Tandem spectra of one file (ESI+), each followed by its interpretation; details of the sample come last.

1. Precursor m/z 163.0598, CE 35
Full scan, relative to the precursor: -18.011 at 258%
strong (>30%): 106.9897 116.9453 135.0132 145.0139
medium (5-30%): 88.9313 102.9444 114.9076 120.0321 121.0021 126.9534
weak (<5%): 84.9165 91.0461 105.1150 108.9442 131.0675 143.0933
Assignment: Ion formula probably C6H11O5+. This scan alone may not settle the call. Some main peaks are unassigned, so the spectrum may be mixed. RT 18.9 min.

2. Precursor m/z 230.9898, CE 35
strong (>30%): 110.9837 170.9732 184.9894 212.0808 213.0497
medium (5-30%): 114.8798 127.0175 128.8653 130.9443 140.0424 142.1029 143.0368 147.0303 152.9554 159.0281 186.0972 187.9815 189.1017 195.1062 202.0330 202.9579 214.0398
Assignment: Losses from the precursor: C2H4 to 202.9579. RT 18.8 min.

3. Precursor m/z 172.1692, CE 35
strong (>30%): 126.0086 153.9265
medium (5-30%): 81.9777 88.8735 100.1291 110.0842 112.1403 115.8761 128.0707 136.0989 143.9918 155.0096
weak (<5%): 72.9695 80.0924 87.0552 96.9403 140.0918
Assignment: Ion formula probably C10H22NO+. Some main peaks are unassigned, so the spectrum may be mixed. RT 18.7 min.

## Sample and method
Listed for the study as a whole: Petroselinum crispum, blank sample
Instrument: LTQ-FT (Thermo Fisher Scientific)
Run details: organism: Petroselinum crispum; tissue: shoot; cultivar: Paramount
Title: LC-MS analysis of parsley
